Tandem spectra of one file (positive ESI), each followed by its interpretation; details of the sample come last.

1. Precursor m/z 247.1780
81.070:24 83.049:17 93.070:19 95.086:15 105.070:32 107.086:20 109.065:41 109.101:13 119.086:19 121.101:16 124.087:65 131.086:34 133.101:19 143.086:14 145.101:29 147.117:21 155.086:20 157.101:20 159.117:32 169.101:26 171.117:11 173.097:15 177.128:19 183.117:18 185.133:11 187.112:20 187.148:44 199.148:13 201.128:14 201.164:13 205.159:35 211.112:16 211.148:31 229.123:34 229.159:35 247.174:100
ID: By mass alone: 121.101 C9H13+, 109.101 C8H13+, 109.065 C7H9O+, 107.086 C8H11+, 95.086 C7H11+, 93.070 C7H9+, 83.049 C5H7O+, 81.070 C6H9+. Elutes at 507 s.

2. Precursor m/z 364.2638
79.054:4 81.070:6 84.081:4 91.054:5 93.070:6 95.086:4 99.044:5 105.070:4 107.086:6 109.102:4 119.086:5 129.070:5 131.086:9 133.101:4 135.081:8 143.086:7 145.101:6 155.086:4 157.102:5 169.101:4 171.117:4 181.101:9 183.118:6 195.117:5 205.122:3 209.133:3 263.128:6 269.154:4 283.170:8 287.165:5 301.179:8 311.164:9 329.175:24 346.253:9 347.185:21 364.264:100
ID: Precursor loses H2O to 346.253. By mass alone: 171.117 C13H15+, 169.101 C13H13+, 157.102 C12H13+, 155.086 C12H11+, 145.101 C11H13+, 143.086 C11H11+, 135.081 C9H11O+, 133.101 C10H13+, 131.086 C10H11+, 129.070 C10H9+, 119.086 C9H11+, 109.102 C8H13+, 107.086 C8H11+, 105.070 C8H9+, 99.044 C5H7O2+, 95.086 C7H11+, 93.070 C7H9+, 91.054 C7H7+, 84.081 C5H10N+, 81.070 C6H9+, 79.054 C6H7+. Elutes at 509 s.

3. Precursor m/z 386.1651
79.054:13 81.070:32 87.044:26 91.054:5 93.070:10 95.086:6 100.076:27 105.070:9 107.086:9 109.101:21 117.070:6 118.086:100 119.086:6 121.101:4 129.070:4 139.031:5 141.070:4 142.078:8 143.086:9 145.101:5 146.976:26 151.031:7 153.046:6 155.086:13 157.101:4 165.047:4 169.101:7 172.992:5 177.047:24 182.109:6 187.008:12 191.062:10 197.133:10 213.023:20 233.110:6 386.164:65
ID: By mass alone: 169.101 C13H13+, 155.086 C12H11+, 143.086 C11H11+, 119.086 C9H11+, 118.086 C5H12NO2+, 117.070 C9H9+, 109.101 C8H13+, 107.086 C8H11+, 105.070 C8H9+, 100.076 C5H10NO+, 95.086 C7H11+, 93.070 C7H9+, 87.044 C4H7O2+, 81.070 C6H9+, 79.054 C6H7+. Ranked ion formulas (unconfirmed): C20H30Cl2NO2+, score 0.29. Elutes at 509 s.

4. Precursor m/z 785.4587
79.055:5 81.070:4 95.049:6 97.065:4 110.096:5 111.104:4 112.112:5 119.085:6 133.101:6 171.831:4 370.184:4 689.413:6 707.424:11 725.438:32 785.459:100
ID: Precursor loses C2H4O2 to 725.438. By mass alone: 133.101 C10H13+, 119.085 C9H11+, 112.112 C7H14N+, 110.096 C7H12N+, 97.065 C6H9O+, 95.049 C6H7O+, 81.070 C6H9+, 79.055 C6H7+. Elutes at 511 s.

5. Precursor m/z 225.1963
81.070:2[C6H9+] 83.049:2[C5H7O+] 83.086:5[C6H11+] 85.029:2 93.070:2[C7H9+] 95.049:1 95.086:2[C7H11+] 99.044:4 100.112:38[C6H14N+] 101.059:1 105.070:2[C8H9+] 107.086:12[C8H11+] 109.065:2[C7H9O+] 109.101:4[C8H13+] 119.086:3[C9H11+] 121.101:7[C9H13+] 123.081:3[C8H11O+] 123.117:3[C9H15+] 125.096:4[C8H13O+] 131.086:1 133.101:2[C10H13+] 137.096:1 143.118:7[C7H15N2O+] 147.117:4[C11H15+] 149.096:10 151.075:3 151.112:3[C10H15O+] 161.132:3[C12H17+] 165.091:2 165.128:5[C11H17O+] 167.107:2 175.112:1 189.127:6 193.123:2 207.138:12 225.196:100[precursor]
ID: [M+H]+ of C13H24N2O; best candidate, uncertain: Dicyclohexylurea, O=C(NC1CCCCC1)NC1CCCCC1. Elutes at 511 s.
Possible structures for C13H24N2O [M+H]+ (probability): Dicyclohexylurea, O=C(NC1CCCCC1)NC1CCCCC1: 0.69; none of these: 0.31

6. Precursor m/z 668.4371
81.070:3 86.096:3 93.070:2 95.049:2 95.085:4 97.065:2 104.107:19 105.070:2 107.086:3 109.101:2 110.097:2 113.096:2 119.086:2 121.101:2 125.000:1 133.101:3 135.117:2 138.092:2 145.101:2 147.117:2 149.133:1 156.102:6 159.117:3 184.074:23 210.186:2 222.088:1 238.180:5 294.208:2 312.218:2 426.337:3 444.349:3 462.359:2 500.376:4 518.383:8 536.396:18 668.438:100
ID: Precursor loses C5H8O4 to 536.396. By mass alone: 159.117 C12H15+, 156.102 C8H14NO2+, 149.133 C11H17+, 147.117 C11H15+, 145.101 C11H13+, 138.092 C8H12NO+, 135.117 C10H15+, 133.101 C10H13+, 121.101 C9H13+, 119.086 C9H11+, 113.096 C7H13O+, 110.097 C7H12N+, 109.101 C8H13+, 107.086 C8H11+, 105.070 C8H9+, 104.107 C5H14NO+, 97.065 C6H9O+, 95.085 C7H11+, 95.049 C6H7O+, 93.070 C7H9+, 86.096 C5H12N+, 81.070 C6H9+. Elutes at 513 s.

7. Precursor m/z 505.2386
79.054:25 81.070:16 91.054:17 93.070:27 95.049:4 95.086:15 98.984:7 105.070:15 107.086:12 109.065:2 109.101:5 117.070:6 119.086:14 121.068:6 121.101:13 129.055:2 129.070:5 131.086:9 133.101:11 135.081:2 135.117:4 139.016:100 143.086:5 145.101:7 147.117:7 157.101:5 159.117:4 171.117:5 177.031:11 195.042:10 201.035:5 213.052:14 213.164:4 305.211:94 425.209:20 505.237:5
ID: By mass alone: 147.117 C11H15+, 145.101 C11H13+, 133.101 C10H13+, 131.086 C10H11+, 121.101 C9H13+, 119.086 C9H11+, 117.070 C9H9+, 107.086 C8H11+, 105.070 C8H9+, 95.086 C7H11+, 93.070 C7H9+, 91.054 C7H7+, 81.070 C6H9+, 79.054 C6H7+. Elutes at 514 s.

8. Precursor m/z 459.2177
79.055:2 81.070:4 86.097:29[C5H12N+] 91.054:2 93.070:4 95.086:4 105.070:4[C8H9+] 107.086:5[C8H11+] 109.065:2 109.101:3 114.091:100[C6H12NO+] 117.070:3 119.086:6[C9H11+] 121.101:3 128.107:7[C7H14NO+] 129.070:3 131.086:5[C10H11+] 133.101:2 139.031:2 143.086:7[C11H11+] 145.102:7[C11H13+] 145.134:100[C7H17N2O+] 151.031:2 155.062:2 157.101:9[C12H13+] 159.117:3 161.096:2 171.116:4 179.062:5[C11H12Cl+] 189.124:3 193.078:2 199.148:4[C15H19+] 215.039:4 415.228:48[C22H37Cl2N2O+] 459.220:14[precursor]
ID: Best ion formula, uncertain: C23H37Cl2N2O3+. Elutes at 516 s.

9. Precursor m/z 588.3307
86.097:23[C5H12N+] 91.054:3 95.049:3 104.107:93[C5H14NO+] 107.086:2 109.065:3 125.000:7[C2H6O4P+] 133.101:2 135.080:2 149.096:2 161.096:2 171.138:3 184.073:100[C5H15NO4P+] 524.277:16[C27H43NO7P+] 538.293:6[C28H45NO7P+] 556.304:20[C28H47NO8P+]
ID: Best ion formula, uncertain: C29H51NO9P+. Elutes at 517 s.

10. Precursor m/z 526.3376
81.070:9[C6H9+] 83.049:8[C5H7O+] 85.065:9[C5H9O+] 93.070:12[C7H9+] 95.049:10[C6H7O+] 95.086:20[C7H11+] 97.065:10[C6H9O+] 99.044:11[C5H7O2+] 104.107:100[C5H14NO+] 105.070:7[C8H9+] 107.086:15[C8H11+] 109.065:11[C7H9O+] 109.101:16[C8H13+] 119.086:11[C9H11+] 121.065:7[C8H9O+] 121.101:14[C9H13+] 123.080:10[C8H11O+] 123.117:10[C9H15+] 132.102:19[C6H14NO2+] 133.101:11[C10H13+] 135.080:14[C9H11O+] 139.076:8[C8H11O2+] 143.086:9[C11H11+] 145.102:11[C11H13+] 147.081:7[C10H11O+] 149.096:10[C10H13O+] 151.075:9[C9H11O2+] 155.107:8[C9H15O2+] 157.102:8[C12H13+] 159.117:11[C12H15+] 163.112:11[C11H15O+] 165.091:11[C10H13O2+] 171.117:8[C13H15+] 173.133:9[C13H17+] 203.144:8[C14H19O+] 526.340:85[precursor]
ID: Best ion formula, uncertain: C28H48NO8+. Elutes at 518 s.

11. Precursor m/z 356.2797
80.050:7 81.070:13[C6H9+] 82.065:14 91.054:9[C7H7+] 93.070:9[C7H9+] 94.065:7 95.049:9[C6H7O+] 95.086:11[C7H11+] 105.070:9[C8H9+] 107.086:12[C8H11+] 109.065:100[C7H9O+] 109.102:8[C8H13+] 112.076:10 119.086:12[C9H11+] 121.102:9[C9H13+] 123.081:8[C8H11O+] 125.096:8[C8H13O+] 131.085:9[C10H11+] 133.101:11[C10H13+] 145.101:14[C11H13+] 146.096:9 149.096:10[C10H13O+] 155.107:10[C9H15O2+] 159.117:10[C12H15+] 175.112:7[C12H15O+] 177.128:7[C12H17O+] 205.123:7 217.123:47 275.200:9[C18H27O2+] 285.185:10 293.175:7 303.196:17 307.154:8 321.170:8 321.206:12 339.180:7
ID: Ion C20H38NO4+, likely [M+NH4]+ of C20H34O4; structure open. Elutes at 519 s.

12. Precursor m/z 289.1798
81.070:16[C6H9+] 93.070:13[C7H9+] 95.086:15[C7H11+] 105.070:12[C8H9+] 107.085:17[C8H11+] 109.065:15[C7H9O+] 109.101:14[C8H13+] 119.086:18[C9H11+] 121.101:16[C9H13+] 133.101:17[C10H13+] 135.080:15[C9H11O+] 145.102:19[C11H13+] 149.096:12[C10H13O+] 149.108:19 151.076:29[C9H11O2+] 157.101:13[C12H13+] 159.117:13[C12H15+] 161.096:12[C11H13O+] 169.101:16[C13H13+] 171.117:17[C13H15+] 173.096:19[C12H13O+] 177.103:16 185.133:13[C14H17+] 187.112:17[C13H15O+] 187.148:12[C14H19+] 211.148:15[C16H19+] 213.127:14[C15H17O+] 215.106:13[C14H15O2+] 229.159:28[C16H21O+] 231.138:23[C15H19O2+] 232.121:16 243.174:13[C17H23O+] 253.159:13[C18H21O+] 261.160:100 271.170:69[C18H23O2+] 289.181:81[precursor]
ID: Ion formula C18H25O3+; adduct and structure open. Elutes at 519 s.

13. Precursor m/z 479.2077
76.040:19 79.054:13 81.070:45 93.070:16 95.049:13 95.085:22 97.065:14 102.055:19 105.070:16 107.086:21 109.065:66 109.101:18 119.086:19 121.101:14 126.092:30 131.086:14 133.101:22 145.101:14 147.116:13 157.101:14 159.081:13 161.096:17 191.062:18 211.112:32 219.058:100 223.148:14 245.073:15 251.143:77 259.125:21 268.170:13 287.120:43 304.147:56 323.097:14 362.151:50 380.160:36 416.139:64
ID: By mass alone: 157.101 C12H13+, 145.101 C11H13+, 131.086 C10H11+, 126.092 C7H12NO+, 121.101 C9H13+, 119.086 C9H11+, 109.101 C8H13+, 109.065 C7H9O+, 107.086 C8H11+, 105.070 C8H9+, 102.055 C4H8NO2+, 97.065 C6H9O+, 95.085 C7H11+, 95.049 C6H7O+, 93.070 C7H9+, 81.070 C6H9+, 79.054 C6H7+, 76.040 C2H6NO2+. Elutes at 521 s.

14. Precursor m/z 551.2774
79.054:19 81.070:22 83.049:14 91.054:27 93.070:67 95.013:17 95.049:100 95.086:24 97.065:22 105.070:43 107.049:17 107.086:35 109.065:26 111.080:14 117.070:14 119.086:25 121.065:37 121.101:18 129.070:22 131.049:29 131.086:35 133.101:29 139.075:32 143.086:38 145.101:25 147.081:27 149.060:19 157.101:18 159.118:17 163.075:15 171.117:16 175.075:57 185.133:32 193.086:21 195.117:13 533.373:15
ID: By mass alone: 171.117 C13H15+, 157.101 C12H13+, 145.101 C11H13+, 143.086 C11H11+, 139.075 C8H11O2+, 133.101 C10H13+, 131.086 C10H11+, 129.070 C10H9+, 121.101 C9H13+, 121.065 C8H9O+, 119.086 C9H11+, 117.070 C9H9+, 111.080 C7H11O+, 109.065 C7H9O+, 107.086 C8H11+, 107.049 C7H7O+, 105.070 C8H9+, 97.065 C6H9O+, 95.086 C7H11+, 95.049 C6H7O+, 95.013 C5H3O2+, 93.070 C7H9+, 91.054 C7H7+, 83.049 C5H7O+, 81.070 C6H9+, 79.054 C6H7+. Ranked ion formulas (unconfirmed): C29H44O8P+, score 0.37. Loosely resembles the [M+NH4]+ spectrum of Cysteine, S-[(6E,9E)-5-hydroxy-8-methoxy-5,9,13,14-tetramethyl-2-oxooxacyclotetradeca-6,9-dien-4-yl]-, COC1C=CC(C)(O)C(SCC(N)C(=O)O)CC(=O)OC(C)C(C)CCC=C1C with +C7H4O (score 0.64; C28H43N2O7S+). Elutes at 522 s.

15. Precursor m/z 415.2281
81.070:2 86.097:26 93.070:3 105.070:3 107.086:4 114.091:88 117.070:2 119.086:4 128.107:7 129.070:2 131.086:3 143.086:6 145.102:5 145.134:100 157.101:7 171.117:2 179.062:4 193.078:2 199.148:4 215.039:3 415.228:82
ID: By mass alone: 157.101 C12H13+, 145.134 C7H17N2O+, 143.086 C11H11+, 128.107 C7H14NO+, 114.091 C6H12NO+, 86.097 C5H12N+. Elutes at 523 s.

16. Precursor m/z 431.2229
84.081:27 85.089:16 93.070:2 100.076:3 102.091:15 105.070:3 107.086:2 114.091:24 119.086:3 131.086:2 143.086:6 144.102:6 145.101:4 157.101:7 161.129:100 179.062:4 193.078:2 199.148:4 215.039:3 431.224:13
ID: By mass alone: 161.129 C7H17N2O2+, 157.101 C12H13+, 144.102 C7H14NO2+, 143.086 C11H11+, 114.091 C6H12NO+, 102.091 C5H12NO+, 84.081 C5H10N+. Ranked ion formulas (unconfirmed): C22H37Cl2N2O2+, score 0.09. Elutes at 523 s.

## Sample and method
Source given for the study: Ocean Environmental Samples
MS platform: Q Exactive
Method: Q Exactive
Project: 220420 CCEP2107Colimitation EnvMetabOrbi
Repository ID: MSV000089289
